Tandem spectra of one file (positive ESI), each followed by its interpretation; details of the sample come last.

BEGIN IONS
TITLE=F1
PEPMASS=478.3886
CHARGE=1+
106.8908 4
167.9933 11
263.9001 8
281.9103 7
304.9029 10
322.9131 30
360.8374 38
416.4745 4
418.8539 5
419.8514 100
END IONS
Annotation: Ion formula probably C29H52NO4+. This ion alone may not settle the call. Much of the strong signal is not assigned to this ion. RT = 5158 s

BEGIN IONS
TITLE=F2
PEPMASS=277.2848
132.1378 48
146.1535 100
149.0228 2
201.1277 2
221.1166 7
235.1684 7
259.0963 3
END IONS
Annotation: Fragments with one fitting formula: 146.1535 C8H20NO+, 132.1378 C7H18NO+. No confident formula. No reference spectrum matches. RT = 5164 s

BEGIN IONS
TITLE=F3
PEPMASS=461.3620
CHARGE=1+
109.1018 6 C8H13+
123.0416 8
149.0230 100 C8H5O3+
173.0780 5
181.0842 6 C10H13O3+
213.0090 4
255.1193 21
269.1345 6
387.1967 5
461.3575 20 C29H49O4+ precursor
END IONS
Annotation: C29H49O4+; most likely C29H48O4 as [M+H]+. No structure assigned. This scan alone may not settle the call. RT = 5166 s.
Possible structures for C29H48O4 [M+H]+ (probability): 1-O-decyl 2-O-undecyl benzene-1,2-dicarboxylate, CCCCCCCCCCCOC(=O)c1ccccc1C(=O)OCCCCCCCCCC: 17%; 2-henicosoxycarbonylbenzoic acid, CCCCCCCCCCCCCCCCCCCCCOC(=O)c1ccccc1C(=O)O: 13%; none of these: 70%

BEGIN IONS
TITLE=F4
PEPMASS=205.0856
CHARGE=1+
119.0276 6
125.1425 8
135.1551 14
149.0963 100 C10H13O+ (loss of C2O2)
150.1669 8
159.2072 7
164.0534 9
177.2187 14
187.0791 42
187.9626 13
END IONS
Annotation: Ion formula probably C12H13O3+. RT = 5176 s.
Possible structures for C12H12O3 [M+H]+ (probability): 4-ethyl-7-methoxycoumarin, CCc1cc(=O)oc2cc(OC)ccc12: 10%; O=CC1C=CC=C2CCC3(OC3C=O)C21: 4%; none of these: 86%

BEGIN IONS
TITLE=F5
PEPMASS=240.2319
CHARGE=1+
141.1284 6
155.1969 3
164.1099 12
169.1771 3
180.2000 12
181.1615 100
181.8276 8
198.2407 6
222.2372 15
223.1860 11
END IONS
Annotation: Ion formula probably C15H30NO+. This scan alone may not settle the call. Much of the strong signal is not assigned to this ion. RT = 5206 s

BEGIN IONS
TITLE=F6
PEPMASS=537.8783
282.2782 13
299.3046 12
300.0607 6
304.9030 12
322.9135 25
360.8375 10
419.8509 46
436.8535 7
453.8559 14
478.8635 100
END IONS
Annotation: Reads as inorganic or metal-containing ion. RT = 5211 s

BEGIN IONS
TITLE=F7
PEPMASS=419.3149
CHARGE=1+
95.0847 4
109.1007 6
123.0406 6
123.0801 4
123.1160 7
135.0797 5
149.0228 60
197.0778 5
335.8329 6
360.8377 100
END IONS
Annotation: C26H43O4+; most likely C26H42O4 as [M+H]+. No structure assigned. Much of the strong signal is not assigned to this ion. RT = 5212 s

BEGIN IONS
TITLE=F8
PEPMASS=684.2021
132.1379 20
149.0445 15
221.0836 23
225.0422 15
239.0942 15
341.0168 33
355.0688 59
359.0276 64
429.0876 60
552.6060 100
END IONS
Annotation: Reads as siloxane background ion. RT = 5219 s

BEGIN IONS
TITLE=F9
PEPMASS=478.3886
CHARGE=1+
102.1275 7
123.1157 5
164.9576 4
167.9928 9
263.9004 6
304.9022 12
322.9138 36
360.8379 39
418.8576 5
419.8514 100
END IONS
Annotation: Ion formula probably C29H52NO4+. This scan alone may not settle the call. Much of the strong signal is not assigned to this ion. RT = 5226 s

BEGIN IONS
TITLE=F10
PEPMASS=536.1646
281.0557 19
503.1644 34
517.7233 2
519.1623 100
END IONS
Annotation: Reads as siloxane background ion. This scan alone may not settle the call. RT = 5229 s

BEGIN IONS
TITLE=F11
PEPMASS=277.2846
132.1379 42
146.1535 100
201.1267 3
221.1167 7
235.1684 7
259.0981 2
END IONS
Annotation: Fragments with one fitting formula: 146.1535 C8H20NO+, 132.1379 C7H18NO+. No confident formula. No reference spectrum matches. RT = 5231 s

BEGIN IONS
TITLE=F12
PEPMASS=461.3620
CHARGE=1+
95.0857 5 C7H11+
123.0802 5 C8H11O+
137.0570 5
149.0229 100 C8H5O3+
181.0827 8
255.1188 21
269.1348 10
294.7419 5
405.2065 7
461.3591 29 C29H49O4+ precursor
END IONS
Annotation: [M+H]+ of C29H48O4; a weak lead is 1-O-decyl 2-O-(9-methyldecyl) benzene-1,2-dicarboxylate, CCCCCCCCCCOC(=O)c1ccccc1C(=O)OCCCCCCCCC(C)C or something close to it. This scan alone may not settle the call. RT = 5233 s.
Possible structures for C29H48O4 [M+H]+ (probability): 1-O-decyl 2-O-undecyl benzene-1,2-dicarboxylate, CCCCCCCCCCCOC(=O)c1ccccc1C(=O)OCCCCCCCCCC: 22%; CCCCCCCCCCCCCCOC(=O)c1ccccc1C(=O)OC(C(C)C)C(C)C: 4%; 2-O-heptan-2-yl 1-O-tetradecyl benzene-1,2-dicarboxylate, CCCCCCCCCCCCCCOC(=O)c1ccccc1C(=O)OC(C)CCCCC: 3%; 1-O-decyl 2-O-(9-methyldecyl) benzene-1,2-dicarboxylate, CCCCCCCCCCOC(=O)c1ccccc1C(=O)OCCCCCCCCC(C)C: 3%; none of these: 68%

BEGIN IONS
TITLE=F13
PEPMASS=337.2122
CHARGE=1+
95.0856 42 C7H11+
109.1008 100 C8H13+
123.1165 36 C9H15+
137.1317 45 C10H17+
151.1471 39 C11H19+
182.1889 30 C12H24N+
207.9516 24
238.2348 27
249.1360 28
320.3363 23
END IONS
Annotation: Ion formula probably C18H29N2O4+. This scan alone may not settle the call. RT = 5240 s

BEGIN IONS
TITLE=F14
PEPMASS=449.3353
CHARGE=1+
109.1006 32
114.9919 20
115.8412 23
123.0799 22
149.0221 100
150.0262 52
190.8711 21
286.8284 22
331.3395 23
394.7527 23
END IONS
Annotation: Ion formula probably C26H45N2O4+. RT = 5270 s

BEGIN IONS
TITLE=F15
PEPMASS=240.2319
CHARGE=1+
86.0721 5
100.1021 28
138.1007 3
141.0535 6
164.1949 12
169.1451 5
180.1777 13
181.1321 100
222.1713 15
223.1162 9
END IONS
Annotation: Ion formula probably C15H30NO+. This scan alone may not settle the call. Much of the strong signal is not assigned to this ion. RT = 5274 s

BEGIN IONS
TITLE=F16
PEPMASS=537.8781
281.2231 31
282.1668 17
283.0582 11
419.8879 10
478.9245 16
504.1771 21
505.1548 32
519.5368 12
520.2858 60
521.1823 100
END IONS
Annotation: Reads as inorganic or metal-containing ion. This scan alone may not settle the call. RT = 5280 s

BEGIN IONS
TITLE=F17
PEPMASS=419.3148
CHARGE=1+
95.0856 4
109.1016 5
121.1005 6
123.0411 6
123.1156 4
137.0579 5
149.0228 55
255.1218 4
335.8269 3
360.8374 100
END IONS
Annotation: C26H43O4+; most likely C26H42O4 as [M+H]+. No structure assigned. Much of the strong signal is not assigned to this ion. RT = 5280 s

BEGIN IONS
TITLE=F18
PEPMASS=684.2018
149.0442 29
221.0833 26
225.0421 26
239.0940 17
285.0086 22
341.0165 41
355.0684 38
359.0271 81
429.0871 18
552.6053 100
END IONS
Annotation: Reads as siloxane background ion. RT = 5289 s

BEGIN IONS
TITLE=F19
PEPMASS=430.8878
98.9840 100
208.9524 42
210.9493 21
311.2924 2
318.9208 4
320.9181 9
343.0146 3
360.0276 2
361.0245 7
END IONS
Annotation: Reads as inorganic or metal-containing ion. RT = 5290 s

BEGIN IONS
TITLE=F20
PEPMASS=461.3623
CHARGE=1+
109.1014 5 C8H13+
123.0415 6
135.1167 5 C10H15+
137.0564 10
149.0228 100 C8H5O3+
195.0972 7
196.9003 4
255.1185 15
329.1574 10
419.2591 5
END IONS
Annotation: Ion formula probably C29H49O4+. This scan alone may not settle the call. RT = 5300 s.
Possible structures for C29H48O4 [M+H]+ (probability): 1-O-decyl 2-O-undecyl benzene-1,2-dicarboxylate, CCCCCCCCCCCOC(=O)c1ccccc1C(=O)OCCCCCCCCCC: 13%; 1-O-decyl 2-O-(9-methyldecyl) benzene-1,2-dicarboxylate, CCCCCCCCCCOC(=O)c1ccccc1C(=O)OCCCCCCCCC(C)C: 4%; 1-O-hexadecyl 2-O-(3-methylbutyl) benzene-1,2-dicarboxylate, CCCCCCCCCCCCCCCCOC(=O)c1ccccc1C(=O)OCCC(C)C: 3%; none of these: 80%

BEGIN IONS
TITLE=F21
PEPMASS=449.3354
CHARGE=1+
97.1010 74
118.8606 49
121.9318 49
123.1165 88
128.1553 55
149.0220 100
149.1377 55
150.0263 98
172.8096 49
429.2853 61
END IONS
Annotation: Ion formula probably C26H45N2O4+. RT = 5338 s

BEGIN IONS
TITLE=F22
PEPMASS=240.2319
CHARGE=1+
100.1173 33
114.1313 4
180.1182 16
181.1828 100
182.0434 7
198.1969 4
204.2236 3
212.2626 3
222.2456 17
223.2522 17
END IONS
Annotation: Ion formula probably C15H30NO+. RT = 5341 s

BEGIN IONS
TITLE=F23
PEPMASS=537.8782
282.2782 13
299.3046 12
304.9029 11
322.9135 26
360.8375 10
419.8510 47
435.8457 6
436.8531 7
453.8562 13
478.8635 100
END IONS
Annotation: Reads as inorganic or metal-containing ion. RT = 5346 s

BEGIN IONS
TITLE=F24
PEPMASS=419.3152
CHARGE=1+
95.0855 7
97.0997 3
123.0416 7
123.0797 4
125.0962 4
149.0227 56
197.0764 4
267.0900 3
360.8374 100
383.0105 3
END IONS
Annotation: Ion formula probably C26H43O4+. This scan alone may not settle the call. Much of the strong signal is not assigned to this ion. RT = 5347 s

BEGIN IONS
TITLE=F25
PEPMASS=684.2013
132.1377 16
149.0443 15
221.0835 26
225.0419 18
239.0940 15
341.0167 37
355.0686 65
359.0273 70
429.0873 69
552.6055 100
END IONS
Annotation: Reads as siloxane background ion. RT = 5354 s

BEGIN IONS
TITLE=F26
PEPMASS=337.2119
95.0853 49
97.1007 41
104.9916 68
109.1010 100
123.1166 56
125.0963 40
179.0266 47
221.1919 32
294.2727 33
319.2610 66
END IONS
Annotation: Fragments with one fitting formula: 123.1166 C9H15+, 109.1010 C8H13+, 97.1007 C7H13+, 95.0853 C7H11+. No confident formula. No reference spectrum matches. RT = 5358 s

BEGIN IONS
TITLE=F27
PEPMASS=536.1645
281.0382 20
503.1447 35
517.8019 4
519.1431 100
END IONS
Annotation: Reads as siloxane background ion. This scan alone may not settle the call. RT = 5363 s

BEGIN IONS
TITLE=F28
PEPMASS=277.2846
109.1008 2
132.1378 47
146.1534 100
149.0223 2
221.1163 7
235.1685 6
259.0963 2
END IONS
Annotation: Fragments with one fitting formula: 146.1534 C8H20NO+, 132.1378 C7H18NO+. No confident formula. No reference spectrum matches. RT = 5366 s

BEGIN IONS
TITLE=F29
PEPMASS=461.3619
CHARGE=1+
106.8921 7
109.1010 5 C8H13+
123.0411 10
123.0790 6 C8H11O+
149.0229 100 C8H5O3+
181.0834 7
255.1195 17
275.2395 6
329.1556 8
461.3582 27 C29H49O4+ precursor
END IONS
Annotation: C29H49O4+; most likely C29H48O4 as [M+H]+. No structure assigned. This scan alone may not settle the call. RT = 5368 s.
Possible structures for C29H48O4 [M+H]+ (probability): 1-O-decyl 2-O-undecyl benzene-1,2-dicarboxylate, CCCCCCCCCCCOC(=O)c1ccccc1C(=O)OCCCCCCCCCC: 9%; 2-henicosoxycarbonylbenzoic acid, CCCCCCCCCCCCCCCCCCCCCOC(=O)c1ccccc1C(=O)O: 5%; none of these: 86%

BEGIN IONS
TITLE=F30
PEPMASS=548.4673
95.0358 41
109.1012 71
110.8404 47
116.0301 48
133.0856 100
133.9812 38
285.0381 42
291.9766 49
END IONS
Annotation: Ion formula probably C34H62NO4+. This scan alone may not settle the call. RT = 5383 s

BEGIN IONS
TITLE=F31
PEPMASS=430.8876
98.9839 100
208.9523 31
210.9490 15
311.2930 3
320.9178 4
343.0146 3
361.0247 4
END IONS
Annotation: Reads as inorganic or metal-containing ion. RT = 5400 s

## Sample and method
Source: Homo sapiens
Instrument: LTQ Orbitrap Velos
Material: primary lung fibroblasts
Method: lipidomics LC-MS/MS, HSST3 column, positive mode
Treatment: icMERS-CoV infection
Time: 24 h
Study: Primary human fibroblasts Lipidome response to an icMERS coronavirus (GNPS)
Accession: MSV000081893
